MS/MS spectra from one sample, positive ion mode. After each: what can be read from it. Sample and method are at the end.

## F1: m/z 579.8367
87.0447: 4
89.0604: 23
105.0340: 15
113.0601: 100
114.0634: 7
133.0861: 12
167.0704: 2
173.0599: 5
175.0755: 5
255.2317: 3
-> Fragments with one fitting formula: 113.0601 C6H9O2+, 89.0604 C4H9O2+. Possible markers: 89.0604 (polyethylene glycol unit). RT = 1137 s

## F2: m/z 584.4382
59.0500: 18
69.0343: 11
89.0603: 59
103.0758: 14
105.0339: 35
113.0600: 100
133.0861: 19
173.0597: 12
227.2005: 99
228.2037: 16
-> Fragments with one fitting formula: 113.0600 C6H9O2+, 103.0758 C5H11O2+, 89.0603 C4H9O2+, 69.0343 C4H5O+, 59.0500 C3H7O+. Possible markers: 89.0603 (polyethylene glycol unit). RT = 1144 s

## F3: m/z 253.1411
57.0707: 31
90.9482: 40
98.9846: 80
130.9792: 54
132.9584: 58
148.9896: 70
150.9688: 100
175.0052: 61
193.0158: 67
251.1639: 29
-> Fragments with one fitting formula: 57.0707 C4H9+. RT = 1136 s

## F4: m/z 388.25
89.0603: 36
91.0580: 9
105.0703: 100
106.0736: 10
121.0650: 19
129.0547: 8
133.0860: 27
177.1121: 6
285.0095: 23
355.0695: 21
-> Fragments with one fitting formula: 121.0650 C8H9O+, 105.0703 C8H9+, 89.0603 C4H9O2+. Possible markers: 89.0603 (polyethylene glycol unit). RT = 1143 s

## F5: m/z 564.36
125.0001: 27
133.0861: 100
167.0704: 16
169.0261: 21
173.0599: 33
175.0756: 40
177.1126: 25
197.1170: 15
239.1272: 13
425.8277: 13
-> Not annotated. RT = 1133 s

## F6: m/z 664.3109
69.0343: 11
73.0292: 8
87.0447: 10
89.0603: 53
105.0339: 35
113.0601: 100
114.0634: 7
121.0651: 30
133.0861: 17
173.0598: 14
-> Fragments with one fitting formula: 121.0651 C8H9O+, 113.0601 C6H9O2+, 89.0603 C4H9O2+, 87.0447 C4H7O2+, 73.0292 C3H5O2+, 69.0343 C4H5O+. Possible markers: 89.0603 (polyethylene glycol unit). RT = 1137 s

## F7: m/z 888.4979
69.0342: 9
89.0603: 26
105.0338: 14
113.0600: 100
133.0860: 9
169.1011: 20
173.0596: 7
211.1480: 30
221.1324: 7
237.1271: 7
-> Fragments with one fitting formula: 113.0600 C6H9O2+, 89.0603 C4H9O2+, 69.0342 C4H5O+. Possible markers: 89.0603 (polyethylene glycol unit). RT = 1142 s

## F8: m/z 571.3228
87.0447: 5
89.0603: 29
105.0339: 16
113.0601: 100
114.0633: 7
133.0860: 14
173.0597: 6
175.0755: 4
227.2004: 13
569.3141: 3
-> Fragments with one fitting formula: 113.0601 C6H9O2+, 89.0603 C4H9O2+, 87.0447 C4H7O2+. Possible markers: 89.0603 (polyethylene glycol unit). RT = 1139 s

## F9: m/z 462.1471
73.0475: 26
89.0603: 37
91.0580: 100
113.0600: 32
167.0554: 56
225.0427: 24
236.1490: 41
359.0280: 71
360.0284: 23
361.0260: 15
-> Fragments with one fitting formula: 113.0600 C6H9O2+, 89.0603 C4H9O2+. Possible markers: 89.0603 (polyethylene glycol unit). RT = 1143 s

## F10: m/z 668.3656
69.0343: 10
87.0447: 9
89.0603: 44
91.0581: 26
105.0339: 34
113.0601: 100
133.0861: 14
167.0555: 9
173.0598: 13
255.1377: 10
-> Fragments with one fitting formula: 113.0601 C6H9O2+, 89.0603 C4H9O2+, 87.0447 C4H7O2+, 69.0343 C4H5O+. Possible markers: 89.0603 (polyethylene glycol unit). RT = 1133 s

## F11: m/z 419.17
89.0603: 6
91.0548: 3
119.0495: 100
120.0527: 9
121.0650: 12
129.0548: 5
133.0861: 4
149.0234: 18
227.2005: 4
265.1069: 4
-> Fragments with one fitting formula: 121.0650 C8H9O+, 89.0603 C4H9O2+. RT = 1130 s

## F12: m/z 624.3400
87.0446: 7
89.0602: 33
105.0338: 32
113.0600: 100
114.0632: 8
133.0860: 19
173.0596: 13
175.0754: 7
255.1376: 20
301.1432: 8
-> Fragments with one fitting formula: 113.0600 C6H9O2+, 89.0602 C4H9O2+, 87.0446 C4H7O2+. Possible markers: 89.0602 (polyethylene glycol unit). RT = 1145 s

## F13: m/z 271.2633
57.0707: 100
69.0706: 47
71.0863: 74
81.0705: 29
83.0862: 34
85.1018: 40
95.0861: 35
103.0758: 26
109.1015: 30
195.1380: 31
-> Fragments with one fitting formula: 103.0758 C5H11O2+, 85.1018 C6H13+, 83.0862 C6H11+, 71.0863 C5H11+, 69.0706 C5H9+. RT = 1141 s

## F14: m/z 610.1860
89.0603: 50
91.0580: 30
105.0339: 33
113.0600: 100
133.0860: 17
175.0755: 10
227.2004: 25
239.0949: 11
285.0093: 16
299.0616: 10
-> Fragments with one fitting formula: 113.0600 C6H9O2+, 89.0603 C4H9O2+. Possible markers: 89.0603 (polyethylene glycol unit). RT = 1134 s

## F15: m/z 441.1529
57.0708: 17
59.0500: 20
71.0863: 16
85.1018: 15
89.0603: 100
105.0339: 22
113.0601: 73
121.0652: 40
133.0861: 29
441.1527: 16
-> Fragments with one fitting formula: 121.0652 C8H9O+, 113.0601 C6H9O2+, 89.0603 C4H9O2+, 85.1018 C6H13+, 71.0863 C5H11+. Possible markers: 89.0603 (polyethylene glycol unit). RT = 1132 s

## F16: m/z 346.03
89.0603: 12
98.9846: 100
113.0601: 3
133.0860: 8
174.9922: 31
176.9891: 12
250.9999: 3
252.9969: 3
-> Fragments with one fitting formula: 89.0603 C4H9O2+. RT = 1140 s

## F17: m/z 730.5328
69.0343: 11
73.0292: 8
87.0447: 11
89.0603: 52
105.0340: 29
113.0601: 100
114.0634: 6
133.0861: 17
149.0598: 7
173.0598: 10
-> Fragments with one fitting formula: 113.0601 C6H9O2+, 89.0603 C4H9O2+, 87.0447 C4H7O2+, 73.0292 C3H5O2+, 69.0343 C4H5O+. Possible markers: 89.0603 (polyethylene glycol unit). RT = 1130 s

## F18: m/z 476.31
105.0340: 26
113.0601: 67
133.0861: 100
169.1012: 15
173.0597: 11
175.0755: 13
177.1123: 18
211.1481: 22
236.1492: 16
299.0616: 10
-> Fragments with one fitting formula: 113.0601 C6H9O2+. RT = 1134 s

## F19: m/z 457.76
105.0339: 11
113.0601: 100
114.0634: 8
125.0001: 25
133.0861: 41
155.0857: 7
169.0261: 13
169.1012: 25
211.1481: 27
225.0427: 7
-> Fragments with one fitting formula: 155.0857 C12H11+, 113.0601 C6H9O2+. RT = 1135 s

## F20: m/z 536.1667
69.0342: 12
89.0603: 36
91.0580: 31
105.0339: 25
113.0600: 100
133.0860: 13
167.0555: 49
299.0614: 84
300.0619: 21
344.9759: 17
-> Fragments with one fitting formula: 113.0600 C6H9O2+, 89.0603 C4H9O2+, 69.0342 C4H5O+. Possible markers: 89.0603 (polyethylene glycol unit). RT = 1142 s

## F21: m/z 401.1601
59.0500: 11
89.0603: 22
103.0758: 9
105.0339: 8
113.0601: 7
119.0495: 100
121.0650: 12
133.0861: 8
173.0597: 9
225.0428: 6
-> Fragments with one fitting formula: 121.0650 C8H9O+, 113.0601 C6H9O2+, 103.0758 C5H11O2+, 89.0603 C4H9O2+, 59.0500 C3H7O+. Possible markers: 89.0603 (polyethylene glycol unit). RT = 1133 s

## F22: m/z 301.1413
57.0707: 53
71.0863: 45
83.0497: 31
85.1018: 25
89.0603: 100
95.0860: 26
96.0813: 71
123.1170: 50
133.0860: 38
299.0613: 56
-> Fragments with one fitting formula: 123.1170 C9H15+, 96.0813 C6H10N+, 95.0860 C7H11+, 89.0603 C4H9O2+, 85.1018 C6H13+, 83.0497 C5H7O+, 71.0863 C5H11+, 57.0707 C4H9+. Possible markers: 89.0603 (polyethylene glycol unit). RT = 1145 s

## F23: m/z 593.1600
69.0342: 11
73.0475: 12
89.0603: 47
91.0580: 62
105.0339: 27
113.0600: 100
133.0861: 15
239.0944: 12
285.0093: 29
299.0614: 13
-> Fragments with one fitting formula: 113.0600 C6H9O2+, 89.0603 C4H9O2+, 69.0342 C4H5O+. Possible markers: 89.0603 (polyethylene glycol unit). RT = 1141 s

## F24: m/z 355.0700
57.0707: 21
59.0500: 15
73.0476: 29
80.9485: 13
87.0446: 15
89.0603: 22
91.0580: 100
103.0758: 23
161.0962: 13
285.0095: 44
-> Reads as siloxane background ion. (p = 0.95). RT = 1133 s

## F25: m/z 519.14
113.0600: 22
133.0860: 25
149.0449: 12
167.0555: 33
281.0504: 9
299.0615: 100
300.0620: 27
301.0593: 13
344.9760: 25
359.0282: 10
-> Reads as siloxane background ion. (p = 0.95). RT = 1139 s

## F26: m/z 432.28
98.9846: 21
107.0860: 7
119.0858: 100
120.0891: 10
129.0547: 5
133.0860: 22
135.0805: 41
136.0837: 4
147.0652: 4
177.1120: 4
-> Fragments with one fitting formula: 119.0858 C9H11+, 107.0860 C8H11+. RT = 1141 s

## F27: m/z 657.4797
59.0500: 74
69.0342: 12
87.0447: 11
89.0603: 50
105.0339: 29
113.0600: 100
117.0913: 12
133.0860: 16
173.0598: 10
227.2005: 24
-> Fragments with one fitting formula: 117.0913 C6H13O2+, 113.0600 C6H9O2+, 89.0603 C4H9O2+, 87.0447 C4H7O2+, 69.0342 C4H5O+, 59.0500 C3H7O+. Possible markers: 89.0603 (polyethylene glycol unit). RT = 1143 s

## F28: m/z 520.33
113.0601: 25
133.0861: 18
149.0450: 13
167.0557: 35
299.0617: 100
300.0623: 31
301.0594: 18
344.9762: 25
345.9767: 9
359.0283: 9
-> Reads as siloxane background ion. (p = 0.95). RT = 1138 s

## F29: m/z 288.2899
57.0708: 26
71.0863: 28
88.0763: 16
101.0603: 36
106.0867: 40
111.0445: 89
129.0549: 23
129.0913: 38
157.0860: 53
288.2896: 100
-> Fragments with one fitting formula: 106.0867 C4H12NO2+, 88.0763 C4H10NO+, 71.0863 C5H11+. RT = 1131 s

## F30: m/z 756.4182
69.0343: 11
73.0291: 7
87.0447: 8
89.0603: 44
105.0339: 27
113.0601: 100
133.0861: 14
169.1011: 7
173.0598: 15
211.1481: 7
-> Fragments with one fitting formula: 113.0601 C6H9O2+, 89.0603 C4H9O2+, 87.0447 C4H7O2+, 73.0291 C3H5O2+, 69.0343 C4H5O+. Possible markers: 89.0603 (polyethylene glycol unit). RT = 1140 s

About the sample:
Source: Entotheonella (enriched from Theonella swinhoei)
Instrument: Q Exactive
Project: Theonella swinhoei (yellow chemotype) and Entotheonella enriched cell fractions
